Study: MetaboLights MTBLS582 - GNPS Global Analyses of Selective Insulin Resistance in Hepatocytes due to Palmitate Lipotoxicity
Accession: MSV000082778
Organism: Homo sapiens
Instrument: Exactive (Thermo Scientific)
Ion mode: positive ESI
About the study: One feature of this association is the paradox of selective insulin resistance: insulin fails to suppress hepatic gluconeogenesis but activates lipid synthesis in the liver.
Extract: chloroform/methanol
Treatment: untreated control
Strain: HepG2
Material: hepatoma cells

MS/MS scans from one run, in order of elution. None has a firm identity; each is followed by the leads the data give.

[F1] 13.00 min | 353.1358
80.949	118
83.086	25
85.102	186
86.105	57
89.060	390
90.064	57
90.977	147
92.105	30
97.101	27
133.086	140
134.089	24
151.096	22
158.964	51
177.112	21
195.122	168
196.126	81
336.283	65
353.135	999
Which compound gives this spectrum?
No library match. No formula scored well. Small ions: 133.086 C6H13O3+, 97.101 C7H13+, 89.060 C4H9O2+, 85.102 C6H13+, 83.086 C6H11+. Often a marker: 133.086 (polyethylene glycol unit), 89.060 (polyethylene glycol unit); isomers are possible.

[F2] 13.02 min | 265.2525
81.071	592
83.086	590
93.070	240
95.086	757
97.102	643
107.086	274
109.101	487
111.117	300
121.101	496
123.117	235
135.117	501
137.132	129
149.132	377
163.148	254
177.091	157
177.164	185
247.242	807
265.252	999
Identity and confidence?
Ion formula C18H33O+; adduct and structure open. Likely class: Fatty Acyls.
Annotated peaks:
- 81.071 C6H9+
- 83.086 C6H11+
- 93.070 C7H9+
- 95.086 C7H11+
- 97.102 C7H13+
- 107.086 C8H11+
- 109.101 C8H13+
- 111.117 C8H15+
- 121.101 C9H13+
- 123.117 C9H15+
- 135.117 C10H15+
- 137.132 C10H17+
- 149.132 C11H17+
- 163.148 C12H19+
- 177.164 C13H21+
- 265.252 C18H33O+ precursor

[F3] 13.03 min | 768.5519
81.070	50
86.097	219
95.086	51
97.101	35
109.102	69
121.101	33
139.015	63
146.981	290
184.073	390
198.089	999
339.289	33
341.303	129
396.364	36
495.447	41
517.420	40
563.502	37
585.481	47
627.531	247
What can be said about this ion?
Tentative composition C43H79NO8P+.
Annotated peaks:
- 81.070 C6H9+
- 86.097 C5H12N+
- 95.086 C7H11+
- 109.102 C8H13+
- 139.015 C3H8O4P+
- 184.073 C9H12O4+•
- 198.089 C10H14O4+•
